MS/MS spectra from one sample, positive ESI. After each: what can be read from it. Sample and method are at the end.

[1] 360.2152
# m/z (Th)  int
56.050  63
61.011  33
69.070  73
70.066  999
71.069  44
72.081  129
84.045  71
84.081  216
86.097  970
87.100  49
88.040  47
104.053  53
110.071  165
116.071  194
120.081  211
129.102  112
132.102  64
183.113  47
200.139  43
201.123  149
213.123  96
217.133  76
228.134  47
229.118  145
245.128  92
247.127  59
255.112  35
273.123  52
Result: Assigned ions: 86.097 C5H12N+, 84.081 C5H10N+, 70.066 C4H8N+. [M+H]+ of C16H29N3O6; a weak lead is Leu-Asp-Ile, CCC(C)C(NC(=O)C(CC(=O)O)NC(=O)C(N)CC(C)C)C(=O)O or something close to it. RT 2.3 min.
Structure candidates for C16H29N3O6 [M+H]+, most likely first: Ile-Asp-Ile, CCC(C)C(N)C(=O)NC(CC(=O)O)C(=O)NC(C(=O)O)C(C)CC 11% | Leu-Asp-Leu, CC(C)CC(N)C(=O)NC(CC(=O)O)C(=O)NC(CC(C)C)C(=O)O 8% | Leu-Asp-Ile, CCC(C)C(NC(=O)C(CC(=O)O)NC(=O)C(N)CC(C)C)C(=O)O 7% | Ile-Asp-Leu, CCC(C)C(N)C(=O)NC(CC(=O)O)C(=O)NC(CC(C)C)C(=O)O 6% | none of these 68%

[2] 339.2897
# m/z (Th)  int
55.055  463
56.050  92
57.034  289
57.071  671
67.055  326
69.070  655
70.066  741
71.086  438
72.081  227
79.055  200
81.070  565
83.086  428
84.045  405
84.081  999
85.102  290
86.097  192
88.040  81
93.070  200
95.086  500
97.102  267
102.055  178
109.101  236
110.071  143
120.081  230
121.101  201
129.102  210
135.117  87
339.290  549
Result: By mass alone: 84.081 C5H10N+, 81.070 C6H9+, 70.066 C4H8N+, 69.070 C5H9+, 57.071 C4H9+. Possible markers: 84.081 (lysine or pipecolate immonium), 70.066 (proline immonium). RT 1.7 min.

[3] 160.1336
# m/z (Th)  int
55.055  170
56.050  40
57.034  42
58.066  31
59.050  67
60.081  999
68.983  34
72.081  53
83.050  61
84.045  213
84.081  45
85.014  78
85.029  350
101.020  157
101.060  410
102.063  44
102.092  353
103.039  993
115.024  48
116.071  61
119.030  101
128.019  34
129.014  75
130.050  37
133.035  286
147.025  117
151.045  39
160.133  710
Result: Tentatively (2-hydroxy-4-oxopentyl)-trimethylazanium, CC(=O)CC(O)C[N+](C)(C)C (C8H18NO2, [M]+). Likely class: Organonitrogen compounds. RT 0.3 min.
Structure candidates, most likely first: (2-hydroxy-4-oxopentyl)-trimethylazanium, CC(=O)CC(O)C[N+](C)(C)C as [M]+ 54% | 4-aminovaleric acid betaine, CC(CCC(=O)[O-])[N+](C)(C)C as [M+H]+ 4% | none of these 42%

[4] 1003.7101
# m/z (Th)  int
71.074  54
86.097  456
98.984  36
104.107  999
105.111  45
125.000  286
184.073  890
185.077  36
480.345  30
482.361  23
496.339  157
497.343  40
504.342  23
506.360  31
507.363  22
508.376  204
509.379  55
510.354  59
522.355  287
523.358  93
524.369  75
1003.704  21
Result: By mass alone: 104.107 C5H14NO+, 86.097 C5H12N+. Possible markers: 104.107 (choline). RT 3.0 min.

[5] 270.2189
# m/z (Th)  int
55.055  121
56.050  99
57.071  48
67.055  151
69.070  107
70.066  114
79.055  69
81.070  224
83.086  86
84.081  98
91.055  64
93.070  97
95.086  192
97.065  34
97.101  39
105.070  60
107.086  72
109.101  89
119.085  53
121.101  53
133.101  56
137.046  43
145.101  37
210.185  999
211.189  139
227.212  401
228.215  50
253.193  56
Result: Ranked ion formulas (unconfirmed): C14H28N3O2+ 0.71. If right, neutral C14H27N3O2, [M+H]+. Under C14H28N3O2+: main product ions: 227.212 C13H27N2O+, 210.185 C13H24NO+, 95.086 C7H11+, 81.070 C6H9+, 67.055 C5H7+, 55.055 C4H7+. RT 2.5 min.

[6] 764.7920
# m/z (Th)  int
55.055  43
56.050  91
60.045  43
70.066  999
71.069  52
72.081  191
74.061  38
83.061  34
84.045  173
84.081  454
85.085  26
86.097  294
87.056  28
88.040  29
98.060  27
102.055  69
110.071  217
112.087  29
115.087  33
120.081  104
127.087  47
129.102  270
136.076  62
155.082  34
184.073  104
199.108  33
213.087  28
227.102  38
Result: By mass alone: 110.071 C5H8N3+, 86.097 C5H12N+, 84.081 C5H10N+, 72.081 C4H10N+, 70.066 C4H8N+. Possible markers: 110.071 (histidine immonium), 84.081 (lysine or pipecolate immonium), 70.066 (proline immonium). RT 6.0 min.

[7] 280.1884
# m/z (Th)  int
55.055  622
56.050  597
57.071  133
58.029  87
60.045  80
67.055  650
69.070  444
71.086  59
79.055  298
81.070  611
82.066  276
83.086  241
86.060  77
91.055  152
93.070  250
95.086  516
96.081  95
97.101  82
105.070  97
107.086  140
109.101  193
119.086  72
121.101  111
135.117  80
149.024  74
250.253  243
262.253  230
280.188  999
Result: C14H27NNaO3+; most likely C14H27NO3 as [M+Na]+. No structure assigned. This ion alone may not settle the call. RT 2.8 min.

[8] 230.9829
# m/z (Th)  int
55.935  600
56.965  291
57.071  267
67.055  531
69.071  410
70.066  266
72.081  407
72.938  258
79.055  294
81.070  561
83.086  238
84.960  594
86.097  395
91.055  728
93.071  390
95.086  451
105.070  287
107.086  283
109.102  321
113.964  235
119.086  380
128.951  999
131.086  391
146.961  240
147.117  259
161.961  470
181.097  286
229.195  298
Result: Reads as iron adduct ion (FeC6H9NO5+). This scan alone may not settle the call. RT 6.6 min.

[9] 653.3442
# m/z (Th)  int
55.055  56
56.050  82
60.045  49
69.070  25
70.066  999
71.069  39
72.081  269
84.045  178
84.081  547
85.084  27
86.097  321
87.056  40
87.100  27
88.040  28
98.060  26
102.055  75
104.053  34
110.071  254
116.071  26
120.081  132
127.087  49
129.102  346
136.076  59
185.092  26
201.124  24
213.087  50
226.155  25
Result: By mass alone: 110.071 C5H8N3+, 86.097 C5H12N+, 84.081 C5H10N+, 72.081 C4H10N+, 70.066 C4H8N+. Possible markers: 110.071 (histidine immonium), 86.097 (leucine or isoleucine immonium), 84.081 (lysine or pipecolate immonium). RT 6.1 min.

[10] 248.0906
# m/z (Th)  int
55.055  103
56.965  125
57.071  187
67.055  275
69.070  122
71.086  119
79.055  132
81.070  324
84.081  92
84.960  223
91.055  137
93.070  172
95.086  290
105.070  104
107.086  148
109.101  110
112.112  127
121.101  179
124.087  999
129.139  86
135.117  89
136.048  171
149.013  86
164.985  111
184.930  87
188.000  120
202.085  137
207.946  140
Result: Mass differences fit CH2O2 to 202.085. By mass alone: 124.087 C6H10N3+, 95.086 C7H11+, 81.070 C6H9+, 67.055 C5H7+, 57.071 C4H9+. RT 6.0 min.

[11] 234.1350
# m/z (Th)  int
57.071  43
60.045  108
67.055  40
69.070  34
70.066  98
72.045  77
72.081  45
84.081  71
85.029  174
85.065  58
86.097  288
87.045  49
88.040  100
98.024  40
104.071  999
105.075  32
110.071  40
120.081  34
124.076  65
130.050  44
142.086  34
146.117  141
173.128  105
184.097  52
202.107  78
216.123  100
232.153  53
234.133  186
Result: Peaks explained: 104.071 C4H10NO2+, 86.097 C5H12N+. Tentatively Methyl pantothenate, COC(=O)CCNC(=O)C(O)C(C)(C)CO (C10H19NO5, [M+H]+). Likely class: Carboxylic acids and derivatives. RT 2.2 min.
Structure candidates for C10H19NO5 [M+H]+, most likely first: Methyl pantothenate, COC(=O)CCNC(=O)C(O)C(C)(C)CO 60% | none of these 40%

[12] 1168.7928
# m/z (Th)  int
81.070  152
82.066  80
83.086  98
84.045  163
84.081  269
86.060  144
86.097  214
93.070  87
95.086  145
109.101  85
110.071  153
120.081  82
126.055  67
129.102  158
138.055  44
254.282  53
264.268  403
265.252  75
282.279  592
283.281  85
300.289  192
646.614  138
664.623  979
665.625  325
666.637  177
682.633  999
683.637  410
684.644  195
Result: By mass alone: 110.071 C5H8N3+, 86.097 C5H12N+, 84.081 C5H10N+, 84.045 C4H6NO+, 81.070 C6H9+. Possible markers: 110.071 (histidine immonium), 84.081 (lysine or pipecolate immonium), 84.045 (glutamate or glutamine fragment). RT 6.0 min.

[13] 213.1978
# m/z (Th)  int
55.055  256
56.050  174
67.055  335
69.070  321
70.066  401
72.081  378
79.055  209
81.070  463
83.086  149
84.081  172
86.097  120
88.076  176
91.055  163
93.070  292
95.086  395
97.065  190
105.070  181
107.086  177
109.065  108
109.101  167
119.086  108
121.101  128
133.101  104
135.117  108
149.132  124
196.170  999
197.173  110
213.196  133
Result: By mass alone: 95.086 C7H11+, 81.070 C6H9+, 72.081 C4H10N+, 70.066 C4H8N+, 67.055 C5H7+. Possible markers: 70.066 (proline immonium). RT 2.4 min.

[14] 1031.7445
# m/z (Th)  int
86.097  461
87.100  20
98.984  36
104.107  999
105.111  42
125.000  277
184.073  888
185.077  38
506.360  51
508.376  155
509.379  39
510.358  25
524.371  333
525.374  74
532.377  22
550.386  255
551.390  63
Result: By mass alone: 104.107 C5H14NO+, 86.097 C5H12N+. Possible markers: 104.107 (choline). RT 3.1 min.

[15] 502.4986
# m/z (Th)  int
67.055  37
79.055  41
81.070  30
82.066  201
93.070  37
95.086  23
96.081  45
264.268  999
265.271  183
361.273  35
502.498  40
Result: Main product ions: 96.081 C6H10N+, 82.066 C5H8N+, 79.055 C6H7+. The ion is C34H64NO+. RT 3.7 min.

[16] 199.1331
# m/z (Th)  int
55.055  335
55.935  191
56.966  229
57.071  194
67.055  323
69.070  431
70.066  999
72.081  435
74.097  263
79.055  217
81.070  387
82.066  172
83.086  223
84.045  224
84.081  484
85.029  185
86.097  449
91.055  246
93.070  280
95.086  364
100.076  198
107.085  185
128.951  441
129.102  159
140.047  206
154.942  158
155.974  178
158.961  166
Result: By mass alone: 95.086 C7H11+, 81.070 C6H9+, 69.070 C5H9+, 67.055 C5H7+, 55.055 C4H7+. RT 0.7 min.

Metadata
Sample origin: Mus musculus
Acquired on: Q Exactive Plus
Study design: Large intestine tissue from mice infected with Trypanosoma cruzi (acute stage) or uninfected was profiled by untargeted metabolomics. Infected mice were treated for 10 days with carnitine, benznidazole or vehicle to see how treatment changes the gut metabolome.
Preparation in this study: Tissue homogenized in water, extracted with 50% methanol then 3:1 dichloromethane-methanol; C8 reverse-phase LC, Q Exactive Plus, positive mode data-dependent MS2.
Material: large intestine tissue
Health: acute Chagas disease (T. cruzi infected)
Intestine segment position: C
Time: 10 days of treatment
Treatment: carnitine
Dataset: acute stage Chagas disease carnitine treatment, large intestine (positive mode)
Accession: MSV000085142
